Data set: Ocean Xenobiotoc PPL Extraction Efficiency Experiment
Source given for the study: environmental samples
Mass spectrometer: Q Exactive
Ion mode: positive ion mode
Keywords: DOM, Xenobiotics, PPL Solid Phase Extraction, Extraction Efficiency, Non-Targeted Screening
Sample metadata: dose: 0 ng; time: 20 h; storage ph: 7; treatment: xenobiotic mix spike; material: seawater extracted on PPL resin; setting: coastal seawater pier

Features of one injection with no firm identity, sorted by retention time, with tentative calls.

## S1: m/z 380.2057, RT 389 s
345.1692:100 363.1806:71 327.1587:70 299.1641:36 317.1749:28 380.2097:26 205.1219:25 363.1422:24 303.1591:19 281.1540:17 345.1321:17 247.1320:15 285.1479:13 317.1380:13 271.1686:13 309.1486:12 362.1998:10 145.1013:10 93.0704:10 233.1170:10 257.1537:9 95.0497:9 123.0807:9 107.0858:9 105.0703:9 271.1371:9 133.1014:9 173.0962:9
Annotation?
C20H30NO6+; most likely C20H26O6 as [M+NH4]+. No structure assigned.

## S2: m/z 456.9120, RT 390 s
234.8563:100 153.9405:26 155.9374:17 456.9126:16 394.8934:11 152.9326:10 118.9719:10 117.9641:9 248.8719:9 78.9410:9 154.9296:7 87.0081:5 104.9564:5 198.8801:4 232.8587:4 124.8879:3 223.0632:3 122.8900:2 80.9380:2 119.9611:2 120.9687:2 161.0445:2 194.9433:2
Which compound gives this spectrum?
Likely inorganic or metal-containing ion.

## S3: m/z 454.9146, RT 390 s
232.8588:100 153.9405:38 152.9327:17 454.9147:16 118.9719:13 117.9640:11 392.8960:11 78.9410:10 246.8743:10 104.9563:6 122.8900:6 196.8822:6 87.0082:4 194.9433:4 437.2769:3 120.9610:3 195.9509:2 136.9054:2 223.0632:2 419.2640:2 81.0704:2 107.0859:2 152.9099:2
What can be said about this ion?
Likely inorganic or metal-containing ion.

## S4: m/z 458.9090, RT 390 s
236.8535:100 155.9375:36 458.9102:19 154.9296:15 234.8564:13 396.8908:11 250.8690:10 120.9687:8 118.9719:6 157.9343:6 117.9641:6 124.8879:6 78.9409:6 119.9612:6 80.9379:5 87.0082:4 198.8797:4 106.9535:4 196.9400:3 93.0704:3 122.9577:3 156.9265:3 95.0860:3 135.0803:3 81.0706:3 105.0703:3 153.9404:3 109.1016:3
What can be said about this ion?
Likely inorganic or metal-containing ion.

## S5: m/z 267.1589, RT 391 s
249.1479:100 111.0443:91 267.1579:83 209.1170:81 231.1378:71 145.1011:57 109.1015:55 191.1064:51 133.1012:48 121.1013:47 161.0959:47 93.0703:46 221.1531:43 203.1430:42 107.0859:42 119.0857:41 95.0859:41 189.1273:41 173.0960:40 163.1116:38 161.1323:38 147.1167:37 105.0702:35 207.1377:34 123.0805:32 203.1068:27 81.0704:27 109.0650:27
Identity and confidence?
Neutral losses: 2 H2O to 231.1378, CH2O2 to 221.1531, C2H4O2 to 207.1377, CH2O2 + H2O to 203.1430. By mass alone: 147.1167 C11H15+, 145.1011 C11H13+, 119.0857 C9H11+, 111.0443 C6H7O2+, 109.1015 C8H13+, 109.0650 C7H9O+, 107.0859 C8H11+, 105.0702 C8H9+, 95.0859 C7H11+, 93.0703 C7H9+, 81.0704 C6H9+.

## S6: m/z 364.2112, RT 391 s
364.2137:100[C20H30NO5+ precursor] 286.1795:51 347.1486:50 346.2021:48[C20H28NO4+ loss of H2O] 347.1863:41[C20H27O5+ loss of NH3] 329.1751:31[C20H25O4+ loss of H2O + NH3] 329.1381:25 220.1333:22[C13H18NO2+ loss of C7H12O3] 301.1433:19[C18H21O4+ loss of C2H9NO] 346.1671:16 311.1648:15[C20H23O3+ loss of 2 H2O + NH3] 190.1222:12[C12H16NO+ loss of C8H14O4] 105.0702:10[C8H9+] 283.1660:9 287.1643:9[C18H23O3+ loss of C2H7NO2] 300.1643:9 107.0861:9[C8H11+] 318.2076:9[C19H28NO3+ loss of CH2O2] 283.1380:9 157.1011:9[C12H13+] 301.1796:8[C19H25O3+ loss of CH5NO2] 171.1171:8[C13H15+ loss of C7H15NO5] 93.0706:8[C7H9+] 269.1541:8[C18H21O2+ loss of C2H9NO3] 133.1014:8 119.0856:7[C9H11+] 135.0803:7[C9H11O+] 328.1970:7
Annotation?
Composition C20H30NO5+; not identified further.

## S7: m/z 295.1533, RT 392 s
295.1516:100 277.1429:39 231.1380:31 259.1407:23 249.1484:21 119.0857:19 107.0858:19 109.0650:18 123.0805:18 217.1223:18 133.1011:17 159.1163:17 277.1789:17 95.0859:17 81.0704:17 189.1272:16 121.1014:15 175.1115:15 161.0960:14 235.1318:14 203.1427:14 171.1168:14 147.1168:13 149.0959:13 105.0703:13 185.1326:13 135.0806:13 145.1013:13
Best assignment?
Neutral losses: H2O to 277.1429, CH2O2 to 249.1484, CH2O2 + H2O to 231.1380, C6H10O4 to 149.0959. By mass alone: 171.1168 C13H15+, 161.0960 C11H13O+, 147.1168 C11H15+, 145.1013 C11H13+, 135.0806 C9H11O+, 119.0857 C9H11+, 109.0650 C7H9O+, 107.0858 C8H11+, 105.0703 C8H9+, 95.0859 C7H11+, 81.0704 C6H9+.

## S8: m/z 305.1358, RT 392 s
305.1361:100[C15H22NaO5+ precursor] 243.1376:17 199.1116:7[C14H15O+ loss of CH7NaO4] 287.1642:7 177.0890:6[C9H14NaO2+ loss of C6H8O3] 247.0940:5[C12H16NaO4+ loss of C3H6O] 215.1065:5[C14H15O2+ loss of CH7NaO3] 135.0805:4[C9H11O+ loss of C6H11NaO4] 259.1694:4 159.0805:4[C11H11O+ loss of C4H11NaO4] 159.1167:4[C12H15+ loss of C3H7NaO5] 109.0651:3[C7H9O+ loss of C8H13NaO4] 269.1536:3 245.1530:3 121.0650:3[C8H9O+ loss of C7H13NaO4] 145.1012:3[C11H13+ loss of C4H9NaO5] 147.0802:3[C10H11O+ loss of C5H11NaO4] 171.1166:3[C13H15+ loss of C2H7NaO5] 241.1583:3 171.0804:3[C12H11O+ loss of C3H11NaO4] 93.0703:3[C7H9+] 187.1116:3[C13H15O+ loss of C2H7NaO4] 119.0857:3[C9H11+ loss of C6H11NaO5] 227.1430:3 97.0652:3[C6H9O+] 259.1333:3 261.1459:3[C14H22NaO3+ loss of CO2] 203.1057:3[C11H16NaO2+ loss of C4H6O3]
What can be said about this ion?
Ion formula probably C15H22NaO5+.

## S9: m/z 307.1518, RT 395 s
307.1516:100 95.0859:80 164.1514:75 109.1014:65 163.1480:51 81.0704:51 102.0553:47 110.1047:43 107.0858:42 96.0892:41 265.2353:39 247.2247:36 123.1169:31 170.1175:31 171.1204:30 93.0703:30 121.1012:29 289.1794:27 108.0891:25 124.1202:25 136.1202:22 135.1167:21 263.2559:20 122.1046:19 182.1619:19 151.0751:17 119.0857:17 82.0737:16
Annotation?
Ion formula probably C15H24NaO5+. This scan alone may not settle the call.

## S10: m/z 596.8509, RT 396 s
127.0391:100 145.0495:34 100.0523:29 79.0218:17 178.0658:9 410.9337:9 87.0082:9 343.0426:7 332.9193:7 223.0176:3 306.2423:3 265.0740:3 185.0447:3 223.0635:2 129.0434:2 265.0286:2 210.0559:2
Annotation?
By mass alone: 127.0391 C6H7O3+, 87.0082 C3H3O3+.

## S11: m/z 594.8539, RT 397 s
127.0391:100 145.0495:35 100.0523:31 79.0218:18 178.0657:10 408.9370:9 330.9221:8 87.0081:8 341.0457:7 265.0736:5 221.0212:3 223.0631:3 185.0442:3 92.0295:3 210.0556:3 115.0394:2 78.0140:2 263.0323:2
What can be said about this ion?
By mass alone: 127.0391 C6H7O3+, 87.0081 C3H3O3+.

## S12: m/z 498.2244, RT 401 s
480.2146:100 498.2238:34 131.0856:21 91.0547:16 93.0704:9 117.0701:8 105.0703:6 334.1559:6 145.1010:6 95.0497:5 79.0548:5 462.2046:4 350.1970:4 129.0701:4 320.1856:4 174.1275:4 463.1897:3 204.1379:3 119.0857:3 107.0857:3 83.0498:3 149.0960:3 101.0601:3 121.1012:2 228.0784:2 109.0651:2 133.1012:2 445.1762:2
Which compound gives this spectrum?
Neutral losses: H2O to 480.2146. By mass alone: 145.1010 C11H13+, 131.0856 C10H11+, 117.0701 C9H9+, 105.0703 C8H9+, 95.0497 C6H7O+, 93.0704 C7H9+, 91.0547 C7H7+, 79.0548 C6H7+. Often a marker: 91.0547 (benzyl or tropylium); isomers are possible. Tentative formulas, best first: C29H33NNaO5+ (score 0.24, explains 89%).

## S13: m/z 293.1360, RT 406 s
293.1363:100[C14H22NaO5+ precursor] 247.0852:25 275.1642:18 229.0744:17 275.1284:11 159.1169:9[C12H15+ loss of C2H7NaO5] 119.0858:9[C9H11+ loss of C5H11NaO5] 229.1581:9 247.1311:9[C13H20NaO3+ loss of CH2O2] 257.1534:9 187.1119:9[C13H15O+ loss of CH7NaO4] 145.1010:8[C11H13+ loss of C3H9NaO5] 107.0859:8[C8H11+ loss of C6H11NaO5] 173.0960:7[C12H13O+ loss of C2H9NaO4] 247.1690:7 229.1221:7 133.1012:7 201.1272:7[C14H17O+ loss of H5NaO4] 95.0859:7[C7H11+ loss of C7H11NaO5] 233.1532:7 171.1165:6[C13H15+ loss of CH7NaO5] 233.1164:6 121.1014:6 131.0856:6[C10H11+ loss of C4H11NaO5] 187.1480:6 173.1328:6[C13H17+ loss of CH5NaO5] 215.1427:6 105.0702:6[C8H9+ loss of C6H13NaO5]
Annotation?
Ion formula probably C14H22NaO5+. This scan alone may not settle the call.

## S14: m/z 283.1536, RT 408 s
223.1321:100 181.0860:92[C10H13O3+ loss of C5H10O2] 265.1437:87[C15H21O4+ loss of H2O] 107.0858:80[C8H11+ loss of C7H12O5] 247.1330:77[C15H19O3+ loss of 2 H2O] 265.1801:71 113.0599:65[C6H9O2+ loss of C9H14O3] 123.0806:63 205.1224:55[C13H17O2+ loss of C2H6O3] 219.1381:54[C14H19O2+ loss of CH2O2 + H2O] 163.1117:51[C11H15O+ loss of C4H8O4] 159.1167:46[C12H15+ loss of C3H8O5] 247.1695:46 95.0860:44[C7H11+ loss of C8H12O5] 119.0858:44[C9H11+ loss of C6H12O5] 121.1014:43 111.0807:41[C7H11O+ loss of C8H12O4] 97.0653:40[C6H9O+ loss of C9H14O4] 283.1501:39 153.0910:39[C9H13O2+ loss of C6H10O3] 81.0705:37[C6H9+] 145.1012:36[C11H13+ loss of C4H10O5] 93.0703:36[C7H9+ loss of C8H14O5] 225.1113:35 109.0651:35[C7H9O+ loss of C8H14O4] 109.1016:35[C8H13+ loss of C7H10O5] 181.1220:35[C11H17O2+ loss of C4H6O3] 111.0443:34[C6H7O2+ loss of C9H16O3]
What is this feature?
C15H23O5+; most likely C15H22O5 as [M+H]+. No structure assigned.

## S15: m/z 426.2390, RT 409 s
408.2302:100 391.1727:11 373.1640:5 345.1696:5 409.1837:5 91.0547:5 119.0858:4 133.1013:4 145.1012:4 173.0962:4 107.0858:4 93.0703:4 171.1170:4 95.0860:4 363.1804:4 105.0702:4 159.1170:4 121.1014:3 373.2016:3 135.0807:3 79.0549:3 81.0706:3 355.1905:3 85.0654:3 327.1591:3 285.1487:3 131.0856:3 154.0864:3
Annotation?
Neutral losses: H2O to 408.2302. Tentative formulas, best first: C22H37NO5P+ (score 0.50, explains 76%); C24H32N3O4+ (score 0.47, explains 80%).

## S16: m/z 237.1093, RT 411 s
237.1100:100[C11H18NaO4+ precursor] 179.1065:39[C11H15O2+ loss of H3NaO2] 219.1377:29 159.1167:27 177.1274:21 137.0960:19[C9H13O+ loss of C2H5NaO3] 191.1429:17 123.0806:17 119.0857:14[C9H11+ loss of C2H7NaO4] 173.1324:14 107.0858:13[C8H11+ loss of C3H7NaO4] 201.1274:13 121.1013:12 133.1012:12 163.1117:11[C11H15O+ loss of H3NaO3] 135.1169:11[C10H15+ loss of CH3NaO4] 95.0860:11[C7H11+ loss of C4H7NaO4] 135.0805:10[C9H11O+ loss of C2H7NaO3] 109.0651:10[C7H9O+ loss of C4H9NaO3] 161.0960:10[C11H13O+ loss of H5NaO3] 131.0856:9[C10H11+ loss of CH7NaO4] 93.0703:9[C7H9+ loss of C4H9NaO4] 81.0704:9[C6H9+ loss of C5H9NaO4] 105.0701:9[C8H9+ loss of C3H9NaO4] 145.1010:8[C11H13+ loss of H5NaO4] 111.0806:8[C7H11O+ loss of C4H7NaO3] 149.0960:8[C10H13O+ loss of CH5NaO3] 109.1016:7[C8H13+ loss of C3H5NaO4]
Best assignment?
Ion formula probably C11H18NaO4+.

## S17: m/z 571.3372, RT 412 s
527.3478:100[C31H47N2O5+ loss of CO2] 571.3385:30[C32H47N2O7+ precursor] 178.1227:15[C11H16NO+] 150.0912:12[C9H12NO+] 509.3369:12 196.1333:11[C11H18NO2+] 136.1120:10[C9H14N+] 93.0702:9[C7H9+] 84.0812:8[C5H10N+] 119.0859:7[C9H11+] 133.0648:7[C9H9O+] 94.0654:7[C6H8N+] 133.1011:6 318.2424:6 105.0701:6[C8H9+] 91.0546:6[C7H7+] 107.0856:6[C8H11+] 95.0861:6[C7H11+] 95.0497:5[C6H7O+] 96.0814:5[C6H10N+] 81.0707:5[C6H9+] 122.0970:5[C8H12N+] 150.1287:5[C10H16N+] 485.3375:5[C29H45N2O4+ loss of C3H2O3] 197.1367:5 450.3012:4[C29H40NO3+ loss of C3H7NO4] 168.1029:4[C9H14NO2+] 468.3117:4[C29H42NO4+ loss of C3H5NO3]
Which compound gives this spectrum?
C32H47N2O7+; most likely C32H46N2O7 as [M+H]+. No structure assigned.

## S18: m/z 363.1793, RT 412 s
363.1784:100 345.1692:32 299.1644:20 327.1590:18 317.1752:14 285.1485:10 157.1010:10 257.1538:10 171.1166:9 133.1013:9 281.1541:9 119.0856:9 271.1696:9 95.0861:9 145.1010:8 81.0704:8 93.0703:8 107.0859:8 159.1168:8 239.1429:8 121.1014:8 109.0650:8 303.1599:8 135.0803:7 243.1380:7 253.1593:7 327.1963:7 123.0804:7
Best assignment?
Neutral losses: H2O to 345.1692, 2 H2O to 327.1590, CH2O2 to 317.1752, CH2O2 + H2O to 299.1644. By mass alone: 159.1168 C12H15+, 145.1010 C11H13+, 135.0803 C9H11O+, 119.0856 C9H11+, 109.0650 C7H9O+, 107.0859 C8H11+, 95.0861 C7H11+, 93.0703 C7H9+, 81.0704 C6H9+.

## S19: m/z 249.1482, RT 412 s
249.1481:100[C15H21O3+ precursor] 231.1373:41 189.1273:27[C13H17O+ loss of C2H4O2] 119.0856:23[C9H11+ loss of C6H10O3] 203.1429:23[C14H19O+ loss of CH2O2] 133.1013:20 105.0702:20[C8H9+ loss of C7H12O3] 185.1324:19[C14H17+ loss of CH2O2 + H2O] 145.1011:17[C11H13+ loss of C4H8O3] 213.1269:16 231.1013:16 107.0858:16[C8H11+ loss of C7H10O3] 203.1060:15 135.0805:15[C9H11O+ loss of C6H10O2] 147.0804:15[C10H11O+ loss of C5H10O2] 121.1013:14 175.0754:14[C11H11O2+ loss of C4H10O] 171.1166:13[C13H15+ loss of C2H6O3] 93.0703:13[C7H9+ loss of C8H12O3] 157.1013:13[C12H13+ loss of C3H8O3] 165.0907:13[C10H13O2+ loss of C5H8O] 159.1168:13[C12H15+ loss of C3H6O3] 161.0959:13[C11H13O+ loss of C4H8O2] 147.1166:12[C11H15+ loss of C4H6O3] 189.0913:12[C12H13O2+ loss of C3H8O] 131.0855:12[C10H11+ loss of C5H10O3] 95.0496:12[C6H7O+ loss of C9H14O2] 175.1115:11[C12H15O+ loss of C3H6O2]
Which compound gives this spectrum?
C15H21O3+; most likely C15H20O3 as [M+H]+. No structure assigned. Class: Prenol lipids.
